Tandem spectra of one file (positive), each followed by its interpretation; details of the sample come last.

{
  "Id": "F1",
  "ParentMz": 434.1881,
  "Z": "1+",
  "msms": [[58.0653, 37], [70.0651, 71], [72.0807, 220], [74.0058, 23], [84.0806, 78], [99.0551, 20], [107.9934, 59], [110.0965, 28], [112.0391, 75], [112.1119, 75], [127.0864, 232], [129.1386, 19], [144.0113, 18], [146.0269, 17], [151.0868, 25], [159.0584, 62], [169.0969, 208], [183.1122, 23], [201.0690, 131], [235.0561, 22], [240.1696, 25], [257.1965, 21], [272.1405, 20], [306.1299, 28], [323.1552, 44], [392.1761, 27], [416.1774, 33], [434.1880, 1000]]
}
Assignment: C17H32N5O4S2+; most likely C17H31N5O4S2 as [M+H]+. No structure assigned. Likely class: Carboxylic acids and derivatives. Confidence 0.85. RT = 1.2 min.
Annotated peaks: 434.1880 precursor | 416.1774 C17H30N5O3S2+ (loss of H2O) | 323.1552 C12H27N4O2S2+ | 306.1299 C12H24N3O2S2+ | 257.1965 C12H25N4O2+ | 240.1696 C12H22N3O2+ | 235.0561 C8H15N2O2S2+ | 183.1122 C9H15N2O2+ | 169.0969 C8H13N2O2+ | 159.0584 C6H11N2OS+ | 151.0868 C8H11N2O+ | 146.0269 C5H8NO2S+ | 144.0113 C5H6NO2S+ | 129.1386 C7H17N2+ | 127.0864 C6H11N2O+ | 112.1119 C7H14N+ | 112.0391 C5H6NO2+ | 110.0965 C7H12N+ | 107.9934 C2H6NS2+ | 99.0551 C4H7N2O+ | 84.0806 C5H10N+ | 74.0058 C2H4NS+ | 72.0807 C4H10N+ | 70.0651 C4H8N+ | 58.0653 C3H8N+

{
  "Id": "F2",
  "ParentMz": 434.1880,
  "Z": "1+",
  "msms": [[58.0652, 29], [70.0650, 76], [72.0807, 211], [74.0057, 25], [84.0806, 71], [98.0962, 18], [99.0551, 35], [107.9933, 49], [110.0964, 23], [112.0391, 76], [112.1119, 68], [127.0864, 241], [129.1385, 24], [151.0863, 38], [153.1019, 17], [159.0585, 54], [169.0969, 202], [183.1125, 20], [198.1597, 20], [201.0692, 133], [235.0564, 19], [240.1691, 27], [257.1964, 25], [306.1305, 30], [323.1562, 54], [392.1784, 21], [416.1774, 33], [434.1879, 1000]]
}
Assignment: C17H32N5O4S2+; most likely C17H31N5O4S2 as [M+H]+. No structure assigned. Likely class: Carboxylic acids and derivatives. Confidence 0.85. RT = 1.2 min.
Annotated peaks: 434.1879 precursor | 416.1774 C17H30N5O3S2+ (loss of H2O) | 392.1784 C15H30N5O3S2+ (loss of C2H2O) | 323.1562 C12H27N4O2S2+ | 306.1305 C12H24N3O2S2+ | 257.1964 C12H25N4O2+ | 198.1597 C10H20N3O+ | 183.1125 C9H15N2O2+ | 169.0969 C8H13N2O2+ | 159.0585 C6H11N2OS+ | 153.1019 C8H13N2O+ | 151.0863 C8H11N2O+ | 129.1385 C7H17N2+ | 127.0864 C6H11N2O+ | 112.1119 C7H14N+ | 112.0391 C5H6NO2+ | 110.0964 C7H12N+ | 107.9933 C2H6NS2+ | 99.0551 C4H7N2O+ | 98.0962 C6H12N+ | 84.0806 C5H10N+ | 74.0057 C2H4NS+ | 72.0807 C4H10N+ | 70.0650 C4H8N+ | 58.0652 C3H8N+

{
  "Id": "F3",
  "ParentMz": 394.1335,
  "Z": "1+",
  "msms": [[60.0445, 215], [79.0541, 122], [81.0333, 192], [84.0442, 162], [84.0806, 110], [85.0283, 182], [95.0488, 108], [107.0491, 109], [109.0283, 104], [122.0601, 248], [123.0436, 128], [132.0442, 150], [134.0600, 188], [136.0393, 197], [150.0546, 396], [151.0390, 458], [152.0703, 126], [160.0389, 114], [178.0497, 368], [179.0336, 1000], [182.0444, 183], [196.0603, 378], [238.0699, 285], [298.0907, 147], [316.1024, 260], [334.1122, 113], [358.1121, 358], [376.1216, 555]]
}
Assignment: [M+H]+ of C15H23NO11; a weak lead is CC(=O)NC1C(O)CC(O)(C(=O)O)OC1C(OC(C)=O)C(O)COC(C)=O or something close to it. Confidence 0.51. RT = 1.2 min.
Structure candidates for C15H23NO11 [M+H]+, most likely first: CC(=O)NC1C(O)CC(O)(C(=O)O)OC1C(OC(C)=O)C(O)COC(C)=O, p=0.20 | CC(=O)NC1C(O)CC(O)(C(=O)O)OC1C(O)C(COC(C)=O)OC(C)=O, p=0.14 | CC(=O)NC(C(O)CC(=O)C(=O)O)C(O)C(OC(C)=O)C(O)COC(C)=O, p=0.06 | CC(=O)NC(C(O)CC(=O)C(=O)O)C(O)C(O)C(COC(C)=O)OC(C)=O, p=0.04 | not listed, p=0.56
Annotated peaks: 358.1121 C15H20NO9+ (loss of 2 H2O) | 334.1122 C13H20NO9+ (loss of C2H4O2) | 316.1024 C13H18NO8+ (loss of C2H6O3) | 298.0907 C13H16NO7+ (loss of C2H8O4) | 196.0603 C9H10NO4+ | 182.0444 C8H8NO4+ | 179.0336 C9H7O4+ | 178.0497 C9H8NO3+ | 160.0389 C9H6NO2+ | 152.0703 C8H10NO2+ | 151.0390 C8H7O3+ | 150.0546 C8H8NO2+ | 136.0393 C7H6NO2+ | 134.0600 C8H8NO+ | 132.0442 C8H6NO+ | 123.0436 C7H7O2+ | 122.0601 C7H8NO+ | 109.0283 C6H5O2+ | 107.0491 C7H7O+ | 95.0488 C6H7O+ | 85.0283 C4H5O2+ | 84.0806 C5H10N+ | 84.0442 C4H6NO+ | 81.0333 C5H5O+ | 79.0541 C6H7+ | 60.0445 C2H6NO+

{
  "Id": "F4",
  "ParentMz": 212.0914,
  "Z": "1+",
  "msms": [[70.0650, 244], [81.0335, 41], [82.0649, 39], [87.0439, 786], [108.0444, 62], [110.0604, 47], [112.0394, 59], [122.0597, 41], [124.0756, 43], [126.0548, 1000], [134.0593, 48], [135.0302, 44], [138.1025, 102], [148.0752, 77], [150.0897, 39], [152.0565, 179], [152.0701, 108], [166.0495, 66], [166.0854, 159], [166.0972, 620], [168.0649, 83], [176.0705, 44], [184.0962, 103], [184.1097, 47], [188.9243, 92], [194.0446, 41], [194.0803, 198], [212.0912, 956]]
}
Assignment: C10H14NO4+; most likely C10H13NO4 as [M+H]+. No structure assigned. Confidence 0.83. RT = 1.2 min.
Annotated peaks: 212.0912 precursor | 194.0803 C10H12NO3+ (loss of H2O) | 184.0962 C9H14NO3+ (loss of CO) | 176.0705 C10H10NO2+ (loss of 2 H2O) | 168.0649 C8H10NO3+ (loss of C2H4O) | 166.0854 C9H12NO2+ (loss of CH2O2) | 166.0495 C8H8NO3+ (loss of C2H6O) | 152.0701 C8H10NO2+ (loss of C2H4O2) | 148.0752 C9H10NO+ (loss of CH2O2 + H2O) | 134.0593 C8H8NO+ (loss of C2H6O3) | 126.0548 C6H8NO2+ (loss of C4H6O2) | 124.0756 C7H10NO+ (loss of C3H4O3) | 122.0597 C7H8NO+ (loss of C3H6O3) | 112.0394 C5H6NO2+ | 110.0604 C6H8NO+ | 108.0444 C6H6NO+ | 87.0439 C4H7O2+ | 81.0335 C5H5O+ | 70.0650 C4H8N+

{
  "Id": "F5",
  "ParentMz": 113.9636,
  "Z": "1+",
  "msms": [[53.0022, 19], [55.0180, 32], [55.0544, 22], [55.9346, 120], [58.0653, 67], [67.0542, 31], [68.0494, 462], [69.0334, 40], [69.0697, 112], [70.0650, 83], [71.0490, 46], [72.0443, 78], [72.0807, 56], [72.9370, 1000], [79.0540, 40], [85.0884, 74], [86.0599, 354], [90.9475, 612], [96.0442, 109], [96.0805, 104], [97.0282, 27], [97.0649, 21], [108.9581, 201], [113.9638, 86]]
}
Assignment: Probably not a sample metabolite as such: iron adduct ion, FeC2H4NO+. Confidence 0.97. RT = 1.2 min

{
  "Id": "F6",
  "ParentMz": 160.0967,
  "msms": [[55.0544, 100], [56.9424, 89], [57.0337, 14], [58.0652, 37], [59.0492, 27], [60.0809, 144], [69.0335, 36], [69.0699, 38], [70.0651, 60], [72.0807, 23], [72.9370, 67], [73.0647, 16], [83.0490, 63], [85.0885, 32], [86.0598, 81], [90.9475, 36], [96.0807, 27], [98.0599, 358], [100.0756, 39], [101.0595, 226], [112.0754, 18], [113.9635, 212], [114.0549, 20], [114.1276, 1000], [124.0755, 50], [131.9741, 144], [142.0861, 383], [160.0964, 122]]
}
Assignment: C7H14NO3+; most likely C7H13NO3 as [M+H]+. No structure assigned. RT = 1.3 min

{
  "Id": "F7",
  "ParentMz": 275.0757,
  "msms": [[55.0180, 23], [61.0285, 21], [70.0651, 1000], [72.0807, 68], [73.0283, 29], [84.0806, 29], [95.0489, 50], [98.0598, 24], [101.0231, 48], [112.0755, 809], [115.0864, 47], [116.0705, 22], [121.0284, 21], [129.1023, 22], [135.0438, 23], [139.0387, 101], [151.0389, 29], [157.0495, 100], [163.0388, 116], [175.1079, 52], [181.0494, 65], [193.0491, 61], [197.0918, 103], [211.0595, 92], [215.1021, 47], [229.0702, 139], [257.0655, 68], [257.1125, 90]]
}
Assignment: Ion formula probably C10H12N4NaO4+. This scan alone may not settle the call. Confidence 0.62. RT = 1.2 min.
Structure candidates for C10H12N4O4 [M+Na]+, most likely first: Deoxyinosine, O=c1[nH]cnc2c1ncn2C1CC(O)C(CO)O1, p=0.32 | not listed, p=0.68
Annotated peaks: 229.0702 C9H10N4NaO2+ (loss of CH2O2) | 211.0595 C9H8N4NaO+ (loss of CH2O2 + H2O) | 157.0495 C7H9O4+ | 139.0387 C7H7O3+ | 112.0755 C6H10NO+ | 101.0231 C4H5O3+ | 95.0489 C6H7O+ | 72.0807 C4H10N+ | 70.0651 C4H8N+

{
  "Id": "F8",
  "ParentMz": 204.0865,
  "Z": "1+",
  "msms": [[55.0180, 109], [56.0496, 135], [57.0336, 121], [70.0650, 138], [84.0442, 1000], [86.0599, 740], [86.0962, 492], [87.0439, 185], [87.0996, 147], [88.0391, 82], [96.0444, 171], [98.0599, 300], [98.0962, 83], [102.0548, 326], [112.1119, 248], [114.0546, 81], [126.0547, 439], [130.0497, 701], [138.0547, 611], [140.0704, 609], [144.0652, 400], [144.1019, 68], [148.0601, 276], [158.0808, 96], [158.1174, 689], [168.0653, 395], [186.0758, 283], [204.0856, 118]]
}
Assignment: [M+H]+ of C8H13NO5; a weak lead is 2-(propanoylamino)pentanedioic acid, CCC(=O)NC(CCC(=O)O)C(=O)O or something close to it. Likely class: Carboxylic acids and derivatives. Confidence 0.57. RT = 1.2 min.
Structure candidates for C8H13NO5 [M+H]+, most likely first: 2-(propanoylamino)pentanedioic acid, CCC(=O)NC(CCC(=O)O)C(=O)O, p=0.40 | not listed, p=0.60
Annotated peaks: 204.0856 precursor | 186.0758 C8H12NO4+ (loss of H2O) | 168.0653 C8H10NO3+ (loss of 2 H2O) | 158.0808 C7H12NO3+ (loss of CH2O2) | 148.0601 C5H10NO4+ (loss of C3H4O) | 144.0652 C6H10NO3+ (loss of C2H4O2) | 140.0704 C7H10NO2+ (loss of CH2O2 + H2O) | 138.0547 C7H8NO2+ (loss of CH6O3) | 130.0497 C5H8NO3+ (loss of C3H6O2) | 126.0547 C6H8NO2+ (loss of C2H6O3) | 114.0546 C5H8NO2+ (loss of C3H6O3) | 102.0548 C4H8NO2+ | 98.0962 C6H12N+ | 98.0599 C5H8NO+ | 96.0444 C5H6NO+ | 88.0391 C3H6NO2+ | 87.0439 C4H7O2+ | 86.0962 C5H12N+ | 86.0599 C4H8NO+ | 84.0442 C4H6NO+ | 70.0650 C4H8N+ | 57.0336 C3H5O+ | 56.0496 C3H6N+ | 55.0180 C3H3O+

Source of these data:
Organism: Mus musculus
MS platform: Q Exactive
This injection: material: feces; extract: 70% methanol
Dataset: BAAT knockout mouse metabolome
MassIVE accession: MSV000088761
